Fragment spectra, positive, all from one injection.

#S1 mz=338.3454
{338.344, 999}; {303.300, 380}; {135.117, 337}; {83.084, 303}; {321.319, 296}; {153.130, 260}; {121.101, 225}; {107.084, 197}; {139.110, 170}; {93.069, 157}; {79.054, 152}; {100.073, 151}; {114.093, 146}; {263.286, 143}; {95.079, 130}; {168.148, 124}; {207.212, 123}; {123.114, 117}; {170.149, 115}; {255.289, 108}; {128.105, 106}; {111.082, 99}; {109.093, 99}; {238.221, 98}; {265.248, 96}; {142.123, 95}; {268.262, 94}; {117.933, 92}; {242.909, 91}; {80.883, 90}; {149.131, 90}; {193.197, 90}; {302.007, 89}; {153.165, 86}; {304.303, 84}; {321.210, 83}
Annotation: Ion formula probably C22H44NO+. This scan alone may not settle the call. Retention time: 316 s.

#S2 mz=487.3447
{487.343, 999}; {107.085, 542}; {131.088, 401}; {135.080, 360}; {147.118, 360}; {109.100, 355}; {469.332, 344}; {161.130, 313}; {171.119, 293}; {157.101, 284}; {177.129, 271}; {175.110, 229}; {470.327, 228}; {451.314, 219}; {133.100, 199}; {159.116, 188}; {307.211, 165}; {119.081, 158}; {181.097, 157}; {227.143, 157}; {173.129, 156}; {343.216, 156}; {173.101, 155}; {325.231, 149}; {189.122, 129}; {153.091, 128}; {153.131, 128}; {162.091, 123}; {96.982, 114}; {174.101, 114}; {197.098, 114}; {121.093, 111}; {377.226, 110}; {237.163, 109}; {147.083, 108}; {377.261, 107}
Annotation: Ion formula probably C30H47O5+. Confidence 0.82. Retention time: 164 s.
Annotated peaks: 487.343 C30H47O5+ precursor; 469.332 C30H45O4+ (H2O lost); 237.163 C18H21+; 227.143 C16H19O+; 197.098 C14H13O+; 177.129 C12H17O+; 175.110 C12H15O+; 171.119 C13H15+; 159.116 C12H15+; 157.101 C12H13+; 153.091 C9H13O2+; 147.118 C11H15+; 135.080 C9H11O+; 133.100 C10H13+; 109.100 C8H13+; 107.085 C8H11+

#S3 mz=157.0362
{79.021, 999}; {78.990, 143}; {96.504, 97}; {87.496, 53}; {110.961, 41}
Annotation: Ion formula probably C4H13O2S2+. This scan alone may not settle the call. Confidence 0.86. Retention time: 205 s.
Annotated peaks: 79.021 C2H7OS+ (C2H6OS lost)

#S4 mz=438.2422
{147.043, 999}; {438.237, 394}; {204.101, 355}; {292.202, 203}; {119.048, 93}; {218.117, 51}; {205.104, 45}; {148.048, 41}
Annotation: Tentatively Dicoumaroyl Spermidine, O=C(C=Cc1ccc(O)cc1)NCCCCNCCCNC(=O)C=Cc1ccc(O)cc1 (C25H31N3O4, [M+H]+). Class: Benzene and substituted derivatives. This scan alone may not settle the call. Confidence 0.67. Retention time: 128 s.
Annotated peaks: 438.237 C25H32N3O4+ precursor; 292.202 C16H26N3O2+; 218.117 C13H16NO2+; 204.101 C12H14NO2+; 147.043 C9H7O2+
Chance of each structure for C25H31N3O4 [M+H]+: Dicoumaroyl Spermidine, O=C(C=Cc1ccc(O)cc1)NCCCCNCCCNC(=O)C=Cc1ccc(O)cc1 (67%); O=C1CC(c2ccc(O)cc2)NCCCN(C(=O)C=Cc2ccc(O)cc2)CCCCN1 (5%); other (28%)

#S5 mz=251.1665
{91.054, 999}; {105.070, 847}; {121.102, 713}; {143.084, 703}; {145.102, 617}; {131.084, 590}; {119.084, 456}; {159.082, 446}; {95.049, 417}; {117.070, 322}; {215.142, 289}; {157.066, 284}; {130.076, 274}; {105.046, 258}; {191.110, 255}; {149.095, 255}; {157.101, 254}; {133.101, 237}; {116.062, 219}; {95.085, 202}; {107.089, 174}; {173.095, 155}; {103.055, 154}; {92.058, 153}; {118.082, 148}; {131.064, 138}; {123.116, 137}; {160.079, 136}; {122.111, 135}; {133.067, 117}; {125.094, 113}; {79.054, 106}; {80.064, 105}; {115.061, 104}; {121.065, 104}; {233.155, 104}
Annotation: Likely formula C15H22O3 ([M+H]+, ion C15H23O3+). Confidence 0.73. Retention time: 156 s.
Annotated peaks: 233.155 C15H21O2+ (H2O lost); 215.142 C15H19O+ (2 H2O lost); 173.095 C12H13O+ (C3H10O2 lost); 157.101 C12H13+ (C3H10O3 lost); 149.095 C10H13O+; 145.102 C11H13+; 133.101 C10H13+; 131.084 C10H11+; 125.094 C8H13O+; 123.116 C9H15+; 121.102 C9H13+; 121.065 C8H9O+; 119.084 C9H11+; 117.070 C9H9+; 105.070 C8H9+; 103.055 C8H7+; 95.085 C7H11+; 95.049 C6H7O+; 91.054 C7H7+; 79.054 C6H7+

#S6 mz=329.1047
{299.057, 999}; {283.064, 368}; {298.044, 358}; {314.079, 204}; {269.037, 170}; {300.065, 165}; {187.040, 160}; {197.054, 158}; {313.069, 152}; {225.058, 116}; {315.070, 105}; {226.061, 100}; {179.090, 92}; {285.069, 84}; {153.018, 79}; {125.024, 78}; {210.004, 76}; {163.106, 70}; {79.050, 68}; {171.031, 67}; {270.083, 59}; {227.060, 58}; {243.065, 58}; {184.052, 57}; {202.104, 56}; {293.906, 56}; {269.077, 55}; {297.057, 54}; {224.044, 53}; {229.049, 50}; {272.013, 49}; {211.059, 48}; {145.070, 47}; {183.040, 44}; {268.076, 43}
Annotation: Likely formula C18H16O6 ([M+H]+, ion C18H17O6+). This scan alone may not settle the call. Confidence 0.74. Retention time: 174 s.
Annotated peaks: 313.069 C17H13O6+ (CH4 lost); 299.057 C16H11O6+ (C2H6 lost); 243.065 C14H11O4+ (C4H6O2 lost); 229.049 C13H9O4+; 211.059 C10H11O5+; 187.040 C11H7O3+; 171.031 C7H7O5+; 153.018 C7H5O4+; 125.024 C6H5O3+
Chance of each structure for C18H16O6 [M+H]+: 7-Hydroxy-2',4',5'-trimethoxyisoflavone, COc1cc(OC)c(-c2coc3cc(O)ccc3c2=O)cc1OC (25%); other (75%)

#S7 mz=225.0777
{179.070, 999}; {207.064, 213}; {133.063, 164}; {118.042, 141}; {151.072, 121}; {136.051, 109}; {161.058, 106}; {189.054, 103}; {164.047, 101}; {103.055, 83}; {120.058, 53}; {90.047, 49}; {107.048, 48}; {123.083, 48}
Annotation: Likely formula C11H12O5 ([M+H]+, ion C11H13O5+). Confidence 0.81. Retention time: 153 s.
Annotated peaks: 207.064 C11H11O4+ (H2O lost); 189.054 C11H9O3+ (2 H2O lost); 179.070 C10H11O3+ (CH2O2 lost); 107.048 C7H7O+; 103.055 C8H7+

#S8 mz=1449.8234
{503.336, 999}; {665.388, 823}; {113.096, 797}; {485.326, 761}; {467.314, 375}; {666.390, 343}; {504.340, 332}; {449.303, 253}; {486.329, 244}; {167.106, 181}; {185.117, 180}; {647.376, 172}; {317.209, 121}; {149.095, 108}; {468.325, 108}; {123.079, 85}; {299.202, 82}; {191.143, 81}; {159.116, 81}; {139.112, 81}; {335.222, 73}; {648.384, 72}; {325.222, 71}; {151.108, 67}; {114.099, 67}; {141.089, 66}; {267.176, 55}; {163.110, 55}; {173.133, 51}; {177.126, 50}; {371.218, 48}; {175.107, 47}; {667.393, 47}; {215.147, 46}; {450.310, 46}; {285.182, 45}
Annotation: [2M+H]+ of C38H60O13; probably CC(=O)OC(C)(C)CCC(=O)C(C)(O)C1C(O)CC2(C)C3CC=C4C(CC(O)C(OC5OC(CO)C(O)C(O)C5O)C4(C)C)C3(C)C(=O)CC12C or a near isomer. Another ion of the same compound would help confirm this. Confidence 0.70. Retention time: 169 s.
Annotated peaks: 467.314 C30H43O4+; 449.303 C30H41O3+; 371.218 C23H31O4+; 335.222 C20H31O4+; 325.222 C15H33O7+; 317.209 C20H29O3+; 299.202 C20H27O2+; 285.182 C19H25O2+; 267.176 C19H23O+; 191.143 C13H19O+; 185.117 C10H17O3+; 177.126 C12H17O+; 173.133 C13H17+; 167.106 C10H15O2+; 163.110 C11H15O+; 159.116 C12H15+; 149.095 C10H13O+; 141.089 C8H13O2+; 139.112 C9H15O+; 123.079 C8H11O+; 113.096 C7H13O+

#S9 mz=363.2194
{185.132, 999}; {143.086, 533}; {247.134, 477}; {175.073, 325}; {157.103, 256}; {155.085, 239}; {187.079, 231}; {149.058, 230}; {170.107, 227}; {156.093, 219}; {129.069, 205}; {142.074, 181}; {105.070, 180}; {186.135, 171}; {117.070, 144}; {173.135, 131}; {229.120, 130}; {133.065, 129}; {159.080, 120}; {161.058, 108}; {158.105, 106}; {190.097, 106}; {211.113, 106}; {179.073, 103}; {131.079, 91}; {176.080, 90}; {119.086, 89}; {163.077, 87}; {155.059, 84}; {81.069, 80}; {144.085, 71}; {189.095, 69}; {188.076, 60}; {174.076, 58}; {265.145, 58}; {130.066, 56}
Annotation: Ion formula C21H31O5+; adduct and structure open. Class: Prenol lipids. Confidence 0.98. Retention time: 213 s.
Annotated peaks: 265.145 C15H21O4+ (C6H10O lost); 247.134 C15H19O3+; 185.132 C14H17+; 173.135 C13H17+; 163.077 C10H11O2+; 159.080 C11H11O+; 155.085 C12H11+; 149.058 C9H9O2+; 143.086 C11H11+; 133.065 C9H9O+; 129.069 C10H9+; 119.086 C9H11+; 117.070 C9H9+; 105.070 C8H9+; 81.069 C6H9+
Chance of each structure for C21H32O6 [M+H-H2O]+: CCCCCC(=O)OC1C=C2C(=O)OCC2(O)C2(C)CCC(O)C(C)(C)C12 (30%); other (70%)

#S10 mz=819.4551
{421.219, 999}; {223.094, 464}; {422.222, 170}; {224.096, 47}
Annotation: [2M+Na]+ of C21H34O7; probably CCC(CC1CCC(C(C)C(=O)O)O1)OC(=O)C(C)C1CCC(CC(C)=O)O1 or a near isomer. Another ion of the same compound would help confirm this. Confidence 0.71. Retention time: 196 s.
Annotated peaks: 223.094 C10H16NaO4+

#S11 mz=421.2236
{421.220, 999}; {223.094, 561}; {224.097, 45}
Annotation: [M+Na]+ of C21H34O7; probably CCC(CC1CCC(C(C)C(=O)O)O1)OC(=O)C(C)C1CCC(CC(C)=O)O1 or a near isomer. This scan alone may not settle the call. Confidence 0.71. Retention time: 192 s.
Annotated peaks: 421.220 C21H34NaO7+ precursor; 223.094 C10H16NaO4+
Chance of each structure for C21H34O7 [M+Na]+: CCC(CC1CCC(C(C)C(=O)O)O1)OC(=O)C(C)C1CCC(CC(C)=O)O1 (42%); other (58%)

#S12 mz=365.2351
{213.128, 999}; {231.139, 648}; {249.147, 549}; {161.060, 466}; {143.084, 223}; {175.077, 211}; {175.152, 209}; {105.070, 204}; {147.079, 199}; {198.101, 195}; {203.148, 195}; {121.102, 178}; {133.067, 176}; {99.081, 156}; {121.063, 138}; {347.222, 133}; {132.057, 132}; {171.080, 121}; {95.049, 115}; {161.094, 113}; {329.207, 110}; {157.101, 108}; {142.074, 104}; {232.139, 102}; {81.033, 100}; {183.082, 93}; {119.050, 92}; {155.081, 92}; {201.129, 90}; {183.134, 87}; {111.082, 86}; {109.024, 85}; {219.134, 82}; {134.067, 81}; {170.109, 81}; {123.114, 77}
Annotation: Ion formula probably C21H33O5+. Confidence 0.80. Retention time: 209 s.
Annotated peaks: 347.222 C21H31O4+ (H2O lost); 249.147 C15H21O3+; 231.139 C15H19O2+; 201.129 C14H17O+; 183.082 C13H11O+; 175.077 C11H11O2+; 171.080 C12H11O+; 161.060 C10H9O2+; 157.101 C12H13+; 147.079 C10H11O+; 143.084 C11H11+; 121.102 C9H13+; 119.050 C8H7O+; 111.082 C7H11O+; 105.070 C8H9+; 99.081 C6H11O+; 95.049 C6H7O+; 81.033 C5H5O+
Chance of each structure for C21H34O6 [M+H-H2O]+: CCCCCC(=O)OC1C=C2COC(O)C2(O)C2(C)C(O)CCC(C)(C)C12 (30%); other (70%)

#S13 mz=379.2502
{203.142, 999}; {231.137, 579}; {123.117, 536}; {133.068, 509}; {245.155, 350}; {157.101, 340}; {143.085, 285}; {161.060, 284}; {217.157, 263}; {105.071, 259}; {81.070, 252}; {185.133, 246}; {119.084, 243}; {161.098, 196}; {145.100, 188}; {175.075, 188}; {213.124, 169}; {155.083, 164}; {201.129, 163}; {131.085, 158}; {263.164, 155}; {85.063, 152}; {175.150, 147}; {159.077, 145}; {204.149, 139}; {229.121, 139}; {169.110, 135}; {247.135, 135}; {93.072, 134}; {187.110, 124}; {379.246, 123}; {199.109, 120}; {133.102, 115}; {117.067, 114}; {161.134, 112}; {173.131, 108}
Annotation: Ion formula probably C22H35O5+. This scan alone may not settle the call. Confidence 0.52. Retention time: 209 s.
Annotated peaks: 379.246 C22H35O5+ precursor; 263.164 C16H23O3+; 247.135 C15H19O3+; 245.155 C16H21O2+; 231.137 C15H19O2+; 217.157 C15H21O+; 203.142 C14H19O+; 201.129 C14H17O+; 187.110 C13H15O+; 185.133 C14H17+; 175.150 C13H19+; 175.075 C11H11O2+; 173.131 C13H17+; 161.134 C12H17+; 161.060 C10H9O2+; 157.101 C12H13+; 145.100 C11H13+; 143.085 C11H11+; 133.102 C10H13+; 131.085 C10H11+; 123.117 C9H15+; 119.084 C9H11+; 105.071 C8H9+; 93.072 C7H9+; 85.063 C5H9O+; 81.070 C6H9+
Chance of each structure for C22H34O5 [M+H]+: CC(=O)OCC1=CC(=O)CC2C1(C)CCC(C)C2(C)CCC(C)CC(=O)O (20%); other (80%)

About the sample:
Acquired on: Maxis II HD Bruker q-TOF
Run type: standard
Material: 4,8-dihydroxy-6-methoxy-3-methyl-3,4-dihydroisochromen-1-one
Title: NIH NGC Natural Products 2406 Standards analyzed by untargeted LC-MS/MS in positive ionization mode - part 1
Keywords: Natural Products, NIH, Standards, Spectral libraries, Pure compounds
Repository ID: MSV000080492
